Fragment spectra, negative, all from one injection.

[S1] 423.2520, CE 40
152.9949  100 = C3H6O5P-; 218.0942  77 = C13H14O3-•; 355.3219  64; 78.9579  44 = O3P-; 203.0711  37 = C12H11O3-; 423.2540  11 = precursor; 221.7470  9; 255.2347  8; 217.0892  7; 202.0658  7; 218.9847  6; 301.0102  6; 300.9693  5; 58.0761  4; 276.2920  4
Identity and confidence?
A weak lead: LPA 17:0, C20H41O7P, [M-H]-. The spectrum may be mixed. tR 10.5 min.

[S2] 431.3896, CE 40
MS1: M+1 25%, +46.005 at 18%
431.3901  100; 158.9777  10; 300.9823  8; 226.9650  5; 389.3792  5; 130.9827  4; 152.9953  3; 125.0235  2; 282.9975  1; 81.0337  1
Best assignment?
Unknown. tR 10.5 min.

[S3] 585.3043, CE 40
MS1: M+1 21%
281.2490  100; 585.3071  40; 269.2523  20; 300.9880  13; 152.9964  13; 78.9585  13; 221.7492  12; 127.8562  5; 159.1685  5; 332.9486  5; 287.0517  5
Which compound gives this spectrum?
Ion formula probably C26H50O12P-. tR 10.5 min.

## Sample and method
Organism or sample type: Triticum aestivum
Acquired on: Thermo Q Exactive HF-X Orbitrap
Material: grain
Extract: 80% methanol
Method: negative polarity, C18
Strain: Zhoumai 22
Run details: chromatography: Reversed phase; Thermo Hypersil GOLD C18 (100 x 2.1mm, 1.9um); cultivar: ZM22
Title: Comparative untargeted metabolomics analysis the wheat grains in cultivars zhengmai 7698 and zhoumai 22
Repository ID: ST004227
